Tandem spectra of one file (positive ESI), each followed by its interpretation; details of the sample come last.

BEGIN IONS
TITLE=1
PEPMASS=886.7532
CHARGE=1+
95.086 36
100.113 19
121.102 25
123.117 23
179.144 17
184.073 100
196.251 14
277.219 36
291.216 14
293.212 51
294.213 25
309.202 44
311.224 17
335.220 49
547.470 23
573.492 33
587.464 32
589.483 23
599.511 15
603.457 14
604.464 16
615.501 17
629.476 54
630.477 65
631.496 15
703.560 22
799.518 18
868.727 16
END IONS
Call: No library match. Formula: undetermined. Small ions: 123.117 C9H15+, 121.102 C9H13+, 100.113 C6H14N+, 95.086 C7H11+. Observed at 3819 s.

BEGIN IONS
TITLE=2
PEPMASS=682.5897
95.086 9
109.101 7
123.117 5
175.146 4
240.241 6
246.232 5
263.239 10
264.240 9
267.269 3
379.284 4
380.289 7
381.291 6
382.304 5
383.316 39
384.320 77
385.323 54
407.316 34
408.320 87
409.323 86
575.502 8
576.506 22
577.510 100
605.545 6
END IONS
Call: Ion formula probably C41H78NO6+. What was isolated is the M+2 isotope of that ion. Observed at 3772 s.

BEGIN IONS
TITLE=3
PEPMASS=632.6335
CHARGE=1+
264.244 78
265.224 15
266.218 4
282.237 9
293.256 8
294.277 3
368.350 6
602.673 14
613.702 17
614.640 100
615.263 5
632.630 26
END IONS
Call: The ion is C42H82NO2+. A better scan would help confirm this. Observed at 3767 s.

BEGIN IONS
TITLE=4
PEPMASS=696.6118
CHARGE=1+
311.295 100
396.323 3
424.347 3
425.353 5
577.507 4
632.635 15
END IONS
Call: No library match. Ranked ion formulas (unconfirmed): C42H82NO6+ 0.65. If right, neutral C42H78O6, [M+NH4]+. Observed at 3792 s.

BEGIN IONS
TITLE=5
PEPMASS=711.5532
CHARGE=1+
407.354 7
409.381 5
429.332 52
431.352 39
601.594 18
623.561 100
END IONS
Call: Ion formula probably C43H76NaO6+. Observed at 3780 s.
Peak assignments: 407.354 C26H47O3+; 429.332 C26H46NaO3+

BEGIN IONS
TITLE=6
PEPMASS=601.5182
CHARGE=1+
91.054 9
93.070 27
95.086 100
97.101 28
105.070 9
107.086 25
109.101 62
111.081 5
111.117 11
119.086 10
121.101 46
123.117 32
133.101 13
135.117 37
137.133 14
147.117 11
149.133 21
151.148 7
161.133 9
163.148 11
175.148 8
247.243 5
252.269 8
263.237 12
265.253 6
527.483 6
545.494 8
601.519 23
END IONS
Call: C39H69O4+; most likely C39H70O5 as [M+H-H2O]+. No structure assigned. Observed at 3771 s.
Peak assignments: 91.054 C7H7+; 93.070 C7H9+; 95.086 C7H11+; 97.101 C7H13+; 105.070 C8H9+; 107.086 C8H11+; 109.101 C8H13+; 111.081 C7H11O+; 111.117 C8H15+; 119.086 C9H11+; 121.101 C9H13+; 123.117 C9H15+; 133.101 C10H13+; 135.117 C10H15+; 137.133 C10H17+; 147.117 C11H15+; 149.133 C11H17+; 151.148 C11H19+; 161.133 C12H17+; 163.148 C12H19+; 175.148 C13H19+; 247.243 C18H31+; 263.237 C18H31O+; 265.253 C18H33O+; 527.483 C36H63O2+ loss of C3H6O2; 545.494 C36H65O3+ loss of C3H4O; 601.519 C39H69O4+ (precursor)

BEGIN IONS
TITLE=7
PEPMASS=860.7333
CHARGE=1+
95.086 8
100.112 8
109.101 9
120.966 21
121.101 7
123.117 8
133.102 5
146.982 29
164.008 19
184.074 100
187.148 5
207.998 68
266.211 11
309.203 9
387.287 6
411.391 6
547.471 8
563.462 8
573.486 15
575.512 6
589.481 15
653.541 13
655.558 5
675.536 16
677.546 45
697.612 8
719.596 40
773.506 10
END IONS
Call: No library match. Formula: undetermined. Small ions: 133.102 C10H13+, 123.117 C9H15+, 121.101 C9H13+, 109.101 C8H13+, 100.112 C6H14N+, 95.086 C7H11+. Observed at 3793 s.

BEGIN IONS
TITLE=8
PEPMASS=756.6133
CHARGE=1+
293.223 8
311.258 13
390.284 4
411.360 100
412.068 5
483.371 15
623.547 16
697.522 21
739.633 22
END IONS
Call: The ion is C47H82NO6+. A better scan would help confirm this. Observed at 3814 s.

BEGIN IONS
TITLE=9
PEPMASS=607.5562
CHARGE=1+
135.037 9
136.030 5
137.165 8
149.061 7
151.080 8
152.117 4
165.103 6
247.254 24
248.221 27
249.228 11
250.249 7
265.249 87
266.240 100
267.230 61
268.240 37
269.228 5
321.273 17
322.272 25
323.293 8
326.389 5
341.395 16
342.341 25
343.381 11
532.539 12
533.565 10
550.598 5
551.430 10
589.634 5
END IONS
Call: Ion formula probably C39H73O4+. What was isolated is the M+2 isotope of that ion. Observed at 3766 s.

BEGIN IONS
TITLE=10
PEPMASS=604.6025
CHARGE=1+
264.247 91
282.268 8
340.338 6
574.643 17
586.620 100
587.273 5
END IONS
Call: The ion is C40H78NO2+. A better scan would help confirm this. Some main peaks are unassigned, so the spectrum may be mixed. Observed at 3780 s.

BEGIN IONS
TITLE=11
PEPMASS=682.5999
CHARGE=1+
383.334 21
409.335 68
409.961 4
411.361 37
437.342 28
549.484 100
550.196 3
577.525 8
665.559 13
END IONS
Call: The ion is C41H80NO6+. A better scan would help confirm this. Observed at 3835 s.

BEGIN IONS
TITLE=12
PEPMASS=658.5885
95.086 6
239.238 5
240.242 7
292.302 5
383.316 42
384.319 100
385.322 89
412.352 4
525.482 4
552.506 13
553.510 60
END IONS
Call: The ion is C39H78NO6+. What was isolated is the M+2 isotope of that ion. Observed at 3838 s.

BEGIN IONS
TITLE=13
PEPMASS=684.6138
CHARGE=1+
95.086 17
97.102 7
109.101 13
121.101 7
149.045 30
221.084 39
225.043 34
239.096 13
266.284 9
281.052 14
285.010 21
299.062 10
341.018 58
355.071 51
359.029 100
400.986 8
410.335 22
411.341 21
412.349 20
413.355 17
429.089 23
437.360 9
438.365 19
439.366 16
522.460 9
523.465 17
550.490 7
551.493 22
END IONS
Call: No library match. Formula: undetermined. Small ions: 121.101 C9H13+, 109.101 C8H13+, 97.102 C7H13+, 95.086 C7H11+. Observed at 3825 s.

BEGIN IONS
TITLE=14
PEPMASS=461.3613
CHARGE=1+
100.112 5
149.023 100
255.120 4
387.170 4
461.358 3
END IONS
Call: C29H49O4+; most likely C29H48O4 as [M+H]+. No structure assigned. Class: Benzene and substituted derivatives. Observed at 3797 s.
Structure candidates for C29H48O4 [M+H]+, most likely first: 1-O-decyl 2-O-undecyl benzene-1,2-dicarboxylate, CCCCCCCCCCCOC(=O)c1ccccc1C(=O)OCCCCCCCCCC, p=16%; 2-henicosoxycarbonylbenzoic acid, CCCCCCCCCCCCCCCCCCCCCOC(=O)c1ccccc1C(=O)O, p=10%; 2-O-heptan-2-yl 1-O-tetradecyl benzene-1,2-dicarboxylate, CCCCCCCCCCCCCCOC(=O)c1ccccc1C(=O)OC(C)CCCCC, p=3%; something else, p=71%
Peak assignments: 149.023 C8H5O3+; 461.358 C29H49O4+ (precursor)

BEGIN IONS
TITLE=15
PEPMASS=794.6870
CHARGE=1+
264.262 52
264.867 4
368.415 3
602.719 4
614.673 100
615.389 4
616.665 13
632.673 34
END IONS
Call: C48H92NO7+; most likely C48H93NO8 as [M+H-H2O]+. No structure assigned. A better scan would help confirm this. Observed at 3760 s.
Peak assignments: 632.673 C43H86NO+

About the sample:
Source: Mus musculus
Instrument: LTQ Orbitrap Velos Pro
Time: 1 days
Material: lung
Method: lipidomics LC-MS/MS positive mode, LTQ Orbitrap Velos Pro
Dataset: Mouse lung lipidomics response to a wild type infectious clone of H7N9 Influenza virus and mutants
Keywords: omics, lipidomics, H7N9
